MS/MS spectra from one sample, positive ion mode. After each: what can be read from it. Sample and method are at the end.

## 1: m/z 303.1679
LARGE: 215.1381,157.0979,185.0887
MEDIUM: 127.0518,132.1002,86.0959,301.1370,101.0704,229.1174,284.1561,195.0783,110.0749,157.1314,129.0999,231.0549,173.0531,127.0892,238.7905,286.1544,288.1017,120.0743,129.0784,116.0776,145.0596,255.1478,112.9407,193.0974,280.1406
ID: Fragments with one fitting formula: 145.0596 C5H9N2O3+, 101.0704 C4H9N2O+, 86.0959 C5H12N+. Possible markers: 86.0959 (leucine or isoleucine immonium). No confident formula. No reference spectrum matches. Elutes at 1.1 min.

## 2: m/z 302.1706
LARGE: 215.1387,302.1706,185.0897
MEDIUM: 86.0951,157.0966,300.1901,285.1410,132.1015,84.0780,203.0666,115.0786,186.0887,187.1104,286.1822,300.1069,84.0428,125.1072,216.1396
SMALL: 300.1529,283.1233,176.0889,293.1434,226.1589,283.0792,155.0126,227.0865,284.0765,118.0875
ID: Fragments with one fitting formula: 157.0966 C7H13N2O2+, 132.1015 C6H14NO2+, 125.1072 C7H13N2+. No confident formula. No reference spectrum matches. Elutes at 1.1 min.

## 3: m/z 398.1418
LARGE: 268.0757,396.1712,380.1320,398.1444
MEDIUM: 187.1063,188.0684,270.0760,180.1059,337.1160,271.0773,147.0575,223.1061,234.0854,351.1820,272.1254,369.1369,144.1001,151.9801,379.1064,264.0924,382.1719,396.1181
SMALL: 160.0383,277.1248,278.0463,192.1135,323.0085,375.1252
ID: Losses from the precursor: H2O to 380.1320. No confident formula. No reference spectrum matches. Elutes at 1.3 min.

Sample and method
Organism or sample type: Mus musculus
Acquired on: maXis
Preparation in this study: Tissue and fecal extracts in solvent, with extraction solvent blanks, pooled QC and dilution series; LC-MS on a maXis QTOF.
This injection: treatment: control with PIC; material: feces
Study: CalTech murine model autism study
Keywords: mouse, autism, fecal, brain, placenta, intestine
